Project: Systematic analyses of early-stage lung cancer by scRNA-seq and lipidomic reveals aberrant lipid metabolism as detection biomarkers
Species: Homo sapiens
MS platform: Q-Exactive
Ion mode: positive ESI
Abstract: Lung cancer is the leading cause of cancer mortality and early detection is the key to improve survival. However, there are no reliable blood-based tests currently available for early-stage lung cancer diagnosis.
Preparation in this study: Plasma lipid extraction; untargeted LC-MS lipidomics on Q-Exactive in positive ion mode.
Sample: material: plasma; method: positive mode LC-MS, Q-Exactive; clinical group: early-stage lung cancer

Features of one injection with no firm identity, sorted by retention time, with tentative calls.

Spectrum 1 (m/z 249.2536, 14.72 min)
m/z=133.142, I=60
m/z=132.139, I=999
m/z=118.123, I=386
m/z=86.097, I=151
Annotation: Small ions: 132.139 C7H18NO+, 118.123 C6H16NO+.

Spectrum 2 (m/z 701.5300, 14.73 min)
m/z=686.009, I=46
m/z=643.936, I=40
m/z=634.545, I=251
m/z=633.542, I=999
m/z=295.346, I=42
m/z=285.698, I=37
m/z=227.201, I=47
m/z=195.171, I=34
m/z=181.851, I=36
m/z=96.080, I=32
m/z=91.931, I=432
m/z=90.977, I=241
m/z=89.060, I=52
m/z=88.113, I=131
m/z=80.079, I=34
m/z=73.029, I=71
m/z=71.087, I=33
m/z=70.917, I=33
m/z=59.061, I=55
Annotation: Small ions: 89.060 C4H9O2+, 88.113 C5H14N+, 73.029 C3H5O2+, 59.061 C2H7N2+.

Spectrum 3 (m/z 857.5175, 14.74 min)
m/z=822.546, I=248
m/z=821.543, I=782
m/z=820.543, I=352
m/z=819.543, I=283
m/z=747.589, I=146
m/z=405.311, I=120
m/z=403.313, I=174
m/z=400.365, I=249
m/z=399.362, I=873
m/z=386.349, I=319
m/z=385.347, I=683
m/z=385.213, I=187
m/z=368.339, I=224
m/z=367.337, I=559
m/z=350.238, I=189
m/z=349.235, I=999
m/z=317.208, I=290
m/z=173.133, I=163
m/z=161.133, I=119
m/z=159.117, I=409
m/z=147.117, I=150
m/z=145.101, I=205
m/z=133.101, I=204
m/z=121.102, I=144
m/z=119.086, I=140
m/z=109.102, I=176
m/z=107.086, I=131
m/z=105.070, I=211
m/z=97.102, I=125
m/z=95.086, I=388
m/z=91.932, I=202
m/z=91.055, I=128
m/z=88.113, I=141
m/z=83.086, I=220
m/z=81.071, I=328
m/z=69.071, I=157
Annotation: Precursor loses HCl to 821.543. Small ions: 121.102 C9H13+, 119.086 C9H11+, 109.102 C8H13+, 107.086 C8H11+, 105.070 C8H9+, 97.102 C7H13+, 95.086 C7H11+, 91.055 C7H7+, 88.113 C5H14N+, 83.086 C6H11+, 81.071 C6H9+, 69.071 C5H9+.

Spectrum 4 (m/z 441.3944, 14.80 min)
m/z=311.258, I=55, ann=C19H35O3+
m/z=241.181, I=40, ann=C14H25O3+
m/z=147.065, I=308, ann=C6H11O4+
m/z=146.871, I=31
m/z=129.055, I=453, ann=C6H9O3+
m/z=111.045, I=302, ann=C6H7O2+
m/z=102.129, I=39
m/z=101.060, I=368, ann=C5H9O2+
m/z=91.931, I=121
m/z=88.113, I=153
m/z=87.045, I=39
m/z=85.102, I=241, ann=C6H13+
m/z=83.050, I=32
m/z=71.086, I=453, ann=C5H11+
m/z=59.061, I=999
m/z=57.071, I=369, ann=C4H9+
Annotation: Ion C27H53O4+, likely [M+H]+ of C27H52O4; structure open.
Chance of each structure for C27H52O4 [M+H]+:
  CCCCCCCCCCCCCOC(=O)CCCCC(=O)OCCCCCCCC (in silico): 0.14
  something else: 0.86

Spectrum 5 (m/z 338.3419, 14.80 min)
m/z=338.344, I=999, ann=C22H44NO+ precursor
m/z=321.316, I=120, ann=C22H41O+ loss of NH3
m/z=303.307, I=71, ann=C22H39+ loss of H2O + NH3
m/z=247.300, I=64
m/z=149.024, I=65
m/z=135.117, I=76, ann=C10H15+
m/z=121.101, I=96, ann=C9H13+
m/z=111.118, I=81, ann=C8H15+
m/z=105.915, I=58
m/z=100.076, I=109, ann=C5H10NO+
m/z=97.102, I=146, ann=C7H13+
m/z=97.066, I=72, ann=C6H9O+
m/z=95.086, I=253, ann=C7H11+
m/z=93.071, I=77, ann=C7H9+
m/z=91.934, I=316
m/z=91.928, I=335
m/z=85.102, I=58, ann=C6H13+
m/z=83.086, I=251, ann=C6H11+
m/z=81.071, I=123, ann=C6H9+
m/z=71.086, I=129, ann=C5H11+
m/z=69.071, I=413, ann=C5H9+
m/z=67.055, I=68, ann=C5H7+
m/z=60.082, I=402, ann=C3H10N+
m/z=59.061, I=450
m/z=57.071, I=147, ann=C4H9+
m/z=55.055, I=78, ann=C4H7+
m/z=51.983, I=46
Annotation: Ion C22H44NO+, likely [M+H]+ of C22H43NO; structure open.

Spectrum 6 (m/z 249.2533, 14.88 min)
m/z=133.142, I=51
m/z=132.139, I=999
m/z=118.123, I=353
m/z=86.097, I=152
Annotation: Small ions: 132.139 C7H18NO+, 118.123 C6H16NO+.

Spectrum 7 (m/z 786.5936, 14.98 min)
m/z=786.598, I=55, ann=C44H85NO8P+ precursor
m/z=649.560, I=33
m/z=403.312, I=51
m/z=385.345, I=84, ann=C27H45O+
m/z=369.351, I=40
m/z=367.337, I=114, ann=C27H43+
m/z=184.074, I=999, ann=C5H15NO4P+
m/z=161.132, I=33
m/z=159.117, I=47, ann=C12H15+
m/z=133.101, I=37
m/z=125.000, I=64, ann=C2H6O4P+
m/z=121.101, I=33
m/z=109.102, I=44, ann=C8H13+
m/z=105.071, I=39
m/z=97.102, I=36
m/z=95.086, I=80, ann=C7H11+
m/z=93.070, I=31
m/z=91.933, I=69
m/z=86.097, I=153, ann=C5H12N+
m/z=83.086, I=42, ann=C6H11+
m/z=81.071, I=69, ann=C6H9+
m/z=69.071, I=56, ann=C5H9+
m/z=67.055, I=35
m/z=60.082, I=38
Annotation: Tentative composition C44H85NO8P+. A better scan would help confirm this.

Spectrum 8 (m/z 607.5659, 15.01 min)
m/z=607.567, I=999, ann=C39H75O4+ precursor
m/z=267.269, I=43, ann=C18H35O+
m/z=168.160, I=8
m/z=137.133, I=15, ann=C10H17+
m/z=123.118, I=52, ann=C9H15+
m/z=111.118, I=35, ann=C8H15+
m/z=109.102, I=108, ann=C8H13+
m/z=97.102, I=105, ann=C7H13+
m/z=95.086, I=203, ann=C7H11+
m/z=91.933, I=38
m/z=85.102, I=181, ann=C6H13+
m/z=83.086, I=111, ann=C6H11+
m/z=81.071, I=150, ann=C6H9+
m/z=71.086, I=261, ann=C5H11+
m/z=69.071, I=68, ann=C5H9+
m/z=67.055, I=102, ann=C5H7+
m/z=57.071, I=258, ann=C4H9+
m/z=55.055, I=25, ann=C4H7+
Annotation: Ion C39H75O4+, likely [M+H-H2O]+ of C39H76O5; structure open.
